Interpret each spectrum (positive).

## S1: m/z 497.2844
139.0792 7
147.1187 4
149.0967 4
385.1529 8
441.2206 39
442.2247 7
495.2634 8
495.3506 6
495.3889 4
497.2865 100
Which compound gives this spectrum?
Neutral losses: C4H8 to 441.2206. Fragments with one fitting formula: 149.0967 C10H13O+. No formula scored well. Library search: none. tR 8.2 min.

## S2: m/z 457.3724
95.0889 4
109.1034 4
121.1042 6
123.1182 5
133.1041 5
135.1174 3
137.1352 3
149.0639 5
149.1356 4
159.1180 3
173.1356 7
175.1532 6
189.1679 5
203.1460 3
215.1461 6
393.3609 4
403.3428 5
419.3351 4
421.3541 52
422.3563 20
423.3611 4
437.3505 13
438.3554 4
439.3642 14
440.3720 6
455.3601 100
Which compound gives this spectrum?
Neutral losses: H2O to 439.3642, 2 H2O to 421.3541. Candidate ion formulas, none certain: C24H49N4O4+, score 0.09. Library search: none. tR 8.1 min.

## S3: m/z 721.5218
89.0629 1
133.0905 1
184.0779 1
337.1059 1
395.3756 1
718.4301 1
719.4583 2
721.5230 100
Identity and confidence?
Best ion formula, uncertain: C40H74NaO9+. This ion alone may not settle the call. tR 7.8 min.

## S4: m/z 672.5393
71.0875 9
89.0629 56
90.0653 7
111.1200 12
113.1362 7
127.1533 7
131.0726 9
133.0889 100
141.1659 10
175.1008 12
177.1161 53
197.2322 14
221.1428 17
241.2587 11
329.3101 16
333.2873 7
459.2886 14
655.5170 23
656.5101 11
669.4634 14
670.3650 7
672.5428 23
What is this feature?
Best ion formula, uncertain: C38H74NO8+. A better scan would help confirm this. tR 8.0 min.

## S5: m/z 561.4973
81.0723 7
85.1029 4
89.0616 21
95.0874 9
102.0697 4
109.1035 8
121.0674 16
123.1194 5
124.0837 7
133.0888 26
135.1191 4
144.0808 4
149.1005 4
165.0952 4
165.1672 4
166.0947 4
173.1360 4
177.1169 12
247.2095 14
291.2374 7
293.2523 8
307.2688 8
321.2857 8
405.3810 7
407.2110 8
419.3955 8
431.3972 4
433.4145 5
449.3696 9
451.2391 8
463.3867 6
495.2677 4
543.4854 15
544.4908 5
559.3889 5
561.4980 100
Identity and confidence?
Neutral losses: H2O to 543.4854. Fragments with one fitting formula: 144.0808 C10H10N+. No formula scored well. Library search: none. tR 6.9 min.

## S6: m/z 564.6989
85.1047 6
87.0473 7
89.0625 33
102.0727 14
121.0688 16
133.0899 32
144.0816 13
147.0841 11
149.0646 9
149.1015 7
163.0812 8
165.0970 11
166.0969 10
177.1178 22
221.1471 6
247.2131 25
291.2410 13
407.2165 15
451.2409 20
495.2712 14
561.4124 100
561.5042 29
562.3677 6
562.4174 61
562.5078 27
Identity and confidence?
Fragments with one fitting formula: 166.0969 C8H12N3O+, 144.0816 C10H10N+. No formula scored well. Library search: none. tR 6.9 min.

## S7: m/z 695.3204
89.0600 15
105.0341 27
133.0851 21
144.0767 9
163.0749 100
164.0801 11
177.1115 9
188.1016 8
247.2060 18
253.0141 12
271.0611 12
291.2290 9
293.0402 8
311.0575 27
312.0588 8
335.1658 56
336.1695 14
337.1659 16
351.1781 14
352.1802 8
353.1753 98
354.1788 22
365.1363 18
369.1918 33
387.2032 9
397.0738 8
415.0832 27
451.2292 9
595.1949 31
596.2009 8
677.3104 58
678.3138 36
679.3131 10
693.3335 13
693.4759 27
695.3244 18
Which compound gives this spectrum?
Neutral losses: H2O to 677.3104. Fragments with one fitting formula: 89.0600 C4H9O2+. No formula scored well. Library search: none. tR 6.9 min.

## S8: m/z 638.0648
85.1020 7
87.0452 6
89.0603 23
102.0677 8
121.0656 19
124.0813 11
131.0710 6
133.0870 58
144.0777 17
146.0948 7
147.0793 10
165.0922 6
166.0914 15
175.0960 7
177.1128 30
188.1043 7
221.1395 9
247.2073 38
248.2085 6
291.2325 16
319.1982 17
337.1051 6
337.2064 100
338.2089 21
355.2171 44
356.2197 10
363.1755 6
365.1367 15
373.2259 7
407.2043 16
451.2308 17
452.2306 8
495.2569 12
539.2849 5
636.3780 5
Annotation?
Fragments with one fitting formula: 131.0710 C6H11O3+, 121.0656 C8H9O+, 89.0603 C4H9O2+, 85.1020 C6H13+. Commonly read as 89.0603 (polyethylene glycol unit), though other structures fit. No formula scored well. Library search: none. tR 6.9 min.

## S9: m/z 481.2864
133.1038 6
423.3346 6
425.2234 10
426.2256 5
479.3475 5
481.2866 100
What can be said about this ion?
Best ion formula, uncertain: C32H37N2O2+. A better scan would help confirm this. tR 8.3 min.

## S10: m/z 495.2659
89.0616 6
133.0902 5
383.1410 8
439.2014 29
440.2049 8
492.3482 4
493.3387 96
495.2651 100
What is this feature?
Composition C30H40O4P+; not identified further. A better scan would help confirm this. tR 8.1 min.

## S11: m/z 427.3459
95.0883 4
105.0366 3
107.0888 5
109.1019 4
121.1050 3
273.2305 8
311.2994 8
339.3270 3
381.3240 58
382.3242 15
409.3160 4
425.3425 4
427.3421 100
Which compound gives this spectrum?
Neutral losses: CH3NO to 382.3242. Fragments with one fitting formula: 109.1019 C8H13+. No formula scored well. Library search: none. tR 8.0 min.

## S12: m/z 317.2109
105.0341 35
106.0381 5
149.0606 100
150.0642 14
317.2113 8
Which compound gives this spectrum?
Best ion formula, uncertain: C20H29O3+. This spectrum alone may not be enough to confirm it. tR 6.9 min.
Assigned peaks: 105.0341 C7H5O+; 149.0606 C9H9O2+; 317.2113 precursor

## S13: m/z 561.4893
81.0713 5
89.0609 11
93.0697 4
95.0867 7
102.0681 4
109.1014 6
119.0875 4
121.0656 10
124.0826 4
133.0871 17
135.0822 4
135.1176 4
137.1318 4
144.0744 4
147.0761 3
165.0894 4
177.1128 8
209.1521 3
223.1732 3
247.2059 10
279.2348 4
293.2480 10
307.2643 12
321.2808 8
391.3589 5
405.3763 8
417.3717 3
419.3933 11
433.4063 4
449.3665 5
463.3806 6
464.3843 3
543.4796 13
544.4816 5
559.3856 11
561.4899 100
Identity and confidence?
Composition C36H65O4+; not identified further. tR 6.9 min.

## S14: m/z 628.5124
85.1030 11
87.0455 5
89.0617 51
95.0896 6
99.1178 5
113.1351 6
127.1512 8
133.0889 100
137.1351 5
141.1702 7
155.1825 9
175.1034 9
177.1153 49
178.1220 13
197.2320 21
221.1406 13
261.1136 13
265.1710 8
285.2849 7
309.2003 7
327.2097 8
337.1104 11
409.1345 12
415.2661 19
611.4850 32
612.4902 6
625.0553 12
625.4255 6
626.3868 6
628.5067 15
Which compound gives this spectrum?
Neutral losses: NH3 to 611.4850. Fragments with one fitting formula: 99.1178 C7H15+. No formula scored well. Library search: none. tR 7.9 min.

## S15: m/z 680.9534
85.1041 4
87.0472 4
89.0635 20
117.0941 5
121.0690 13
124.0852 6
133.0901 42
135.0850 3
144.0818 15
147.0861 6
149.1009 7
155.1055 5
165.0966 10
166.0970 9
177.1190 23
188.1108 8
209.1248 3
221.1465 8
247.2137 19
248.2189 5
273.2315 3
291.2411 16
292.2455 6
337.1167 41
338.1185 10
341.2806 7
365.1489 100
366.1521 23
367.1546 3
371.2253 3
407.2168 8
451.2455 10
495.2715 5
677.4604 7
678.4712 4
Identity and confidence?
Fragments with one fitting formula: 166.0970 C8H12N3O+, 144.0818 C10H10N+. No formula scored well. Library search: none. tR 7.0 min.

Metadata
Species: Homo sapiens
Mass spectrometer: maXis
Preparation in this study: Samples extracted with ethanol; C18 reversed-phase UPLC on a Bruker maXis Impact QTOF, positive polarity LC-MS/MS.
Method: C18 RP-UPLC maXis Impact positive mode
Clinical group: healthy late preterm infant
Material: oral cavity swab
Keywords: SEED, untargeted metabolomics, skin, fecal, oral
